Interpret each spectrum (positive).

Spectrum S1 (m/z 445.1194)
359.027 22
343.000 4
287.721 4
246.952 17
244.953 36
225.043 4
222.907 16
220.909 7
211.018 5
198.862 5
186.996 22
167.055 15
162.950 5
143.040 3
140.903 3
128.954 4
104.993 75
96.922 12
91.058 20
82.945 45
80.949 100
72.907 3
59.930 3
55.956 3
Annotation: Ion formula probably C20H26KN2O5S+. A better scan would help confirm this. Some main peaks are unassigned, so the spectrum may be mixed. The spectrum may be mixed. Retention time: 11 s.

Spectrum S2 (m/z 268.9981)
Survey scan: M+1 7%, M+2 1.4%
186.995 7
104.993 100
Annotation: Likely salt cluster ion: C6H9O6Na4+. Confidence 0.97. Retention time: 11 s.

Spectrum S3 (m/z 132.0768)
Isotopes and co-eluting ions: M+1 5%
132.077 73 C4H10N3O2+ precursor
114.066 3
90.055 100 C3H8NO2+
87.056 4
Annotation: Likely Creatine, CN(CC(=O)O)C(=N)N (C4H9N3O2, [M+H]+). Class: Carboxylic acids and derivatives. Confidence 0.86. Retention time: 11 s.
Possible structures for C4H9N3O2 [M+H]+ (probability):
0.86 Creatine, CN(CC(=O)O)C(=N)N
0.14 none of these

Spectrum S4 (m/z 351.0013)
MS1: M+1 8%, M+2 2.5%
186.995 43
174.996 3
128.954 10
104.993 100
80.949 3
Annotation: Likely salt cluster ion: C8H12O8Na5+. Confidence 0.97. Retention time: 11 s.

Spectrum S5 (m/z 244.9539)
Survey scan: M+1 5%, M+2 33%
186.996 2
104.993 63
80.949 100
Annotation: Likely inorganic or metal-containing ion. Confidence 0.80. Retention time: 13 s.

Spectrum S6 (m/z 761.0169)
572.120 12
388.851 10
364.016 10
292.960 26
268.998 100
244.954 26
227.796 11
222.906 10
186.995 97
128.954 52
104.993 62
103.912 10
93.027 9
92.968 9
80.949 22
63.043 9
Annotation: Likely salt cluster ion: C18H27O18Na10+. Confidence 0.58. The spectrum may be mixed. Retention time: 14 s.

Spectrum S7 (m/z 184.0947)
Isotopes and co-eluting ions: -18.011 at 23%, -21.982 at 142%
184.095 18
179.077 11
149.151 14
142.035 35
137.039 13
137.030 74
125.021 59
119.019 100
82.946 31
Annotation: Composition C7H15NNaO3+; not identified further. Some main peaks are unassigned, so the spectrum may be mixed. Retention time: 14 s.

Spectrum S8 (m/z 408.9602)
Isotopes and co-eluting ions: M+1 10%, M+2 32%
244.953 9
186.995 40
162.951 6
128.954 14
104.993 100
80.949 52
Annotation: Likely salt cluster ion: C8H12O8ClNa6+. Confidence 0.95. Retention time: 14 s.

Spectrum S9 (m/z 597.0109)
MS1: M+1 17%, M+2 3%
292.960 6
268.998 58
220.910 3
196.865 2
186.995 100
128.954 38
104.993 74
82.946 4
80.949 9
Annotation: Likely salt cluster ion: C14H21O14Na8+. Confidence 0.94. Retention time: 15 s.

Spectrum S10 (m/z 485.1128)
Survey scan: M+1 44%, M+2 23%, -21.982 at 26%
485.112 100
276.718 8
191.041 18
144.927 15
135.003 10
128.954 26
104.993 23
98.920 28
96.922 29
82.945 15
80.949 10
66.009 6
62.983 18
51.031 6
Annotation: Ion formula probably C23H21F3N2NaO3S+. This ion alone may not settle the call. Retention time: 15 s.

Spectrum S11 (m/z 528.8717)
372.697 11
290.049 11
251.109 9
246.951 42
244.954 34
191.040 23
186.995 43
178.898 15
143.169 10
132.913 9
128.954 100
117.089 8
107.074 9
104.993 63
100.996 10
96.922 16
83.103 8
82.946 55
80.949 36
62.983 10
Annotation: Likely inorganic or metal-containing ion. Confidence 0.80. The spectrum may be mixed. Retention time: 15 s.

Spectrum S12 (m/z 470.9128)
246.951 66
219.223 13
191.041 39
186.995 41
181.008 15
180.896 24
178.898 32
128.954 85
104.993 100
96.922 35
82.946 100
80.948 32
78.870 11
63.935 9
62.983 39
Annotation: Likely inorganic or metal-containing ion. Confidence 0.80. The spectrum may be mixed. Retention time: 15 s.

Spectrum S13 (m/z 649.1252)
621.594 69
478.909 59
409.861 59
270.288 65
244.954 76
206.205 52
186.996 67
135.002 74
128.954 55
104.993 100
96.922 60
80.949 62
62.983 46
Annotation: Likely inorganic or metal-containing ion. A better scan would help confirm this. Confidence 0.78. The spectrum may be mixed. Retention time: 15 s.

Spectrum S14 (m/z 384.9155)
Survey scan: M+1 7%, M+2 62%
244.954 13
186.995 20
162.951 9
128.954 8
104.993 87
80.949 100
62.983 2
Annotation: Likely salt cluster ion: C6H9O6Cl2Na6+. Confidence 0.96. Retention time: 16 s.

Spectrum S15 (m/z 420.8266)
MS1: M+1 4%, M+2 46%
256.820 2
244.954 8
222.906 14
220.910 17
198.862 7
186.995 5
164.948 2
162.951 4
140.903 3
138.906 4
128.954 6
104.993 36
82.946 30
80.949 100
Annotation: Likely inorganic or metal-containing ion. Confidence 0.80. Retention time: 17 s.

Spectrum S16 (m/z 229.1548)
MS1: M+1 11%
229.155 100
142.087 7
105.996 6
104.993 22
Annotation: Composition C11H21N2O3+; not identified further. A better scan would help confirm this. Retention time: 17 s.

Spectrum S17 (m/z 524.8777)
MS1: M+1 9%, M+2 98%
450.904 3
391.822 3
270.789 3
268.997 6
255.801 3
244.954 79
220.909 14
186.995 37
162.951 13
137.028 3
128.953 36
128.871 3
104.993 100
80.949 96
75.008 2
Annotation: Likely inorganic or metal-containing ion. Confidence 0.80. Retention time: 18 s.

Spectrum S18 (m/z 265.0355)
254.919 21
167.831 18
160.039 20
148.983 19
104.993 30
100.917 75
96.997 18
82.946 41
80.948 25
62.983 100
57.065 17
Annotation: Likely inorganic or metal-containing ion. Confidence 0.80. The spectrum may be mixed. Retention time: 18 s.

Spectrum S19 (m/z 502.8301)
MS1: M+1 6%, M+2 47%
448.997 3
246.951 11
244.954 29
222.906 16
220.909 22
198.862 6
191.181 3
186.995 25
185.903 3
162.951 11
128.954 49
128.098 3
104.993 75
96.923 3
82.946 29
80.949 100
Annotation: Likely inorganic or metal-containing ion. Confidence 0.80. Retention time: 19 s.

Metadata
Organism or sample type: Homo sapiens
Instrument: Thermo Scientific Q Exactive Orbitrap
Treatment: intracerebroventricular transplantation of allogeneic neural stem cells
Method: lipidomics positive mode
Material: cerebrospinal fluid
Clinical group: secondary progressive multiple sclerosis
Time: run-in start (before transplantation)
Sample: time group: START
Title: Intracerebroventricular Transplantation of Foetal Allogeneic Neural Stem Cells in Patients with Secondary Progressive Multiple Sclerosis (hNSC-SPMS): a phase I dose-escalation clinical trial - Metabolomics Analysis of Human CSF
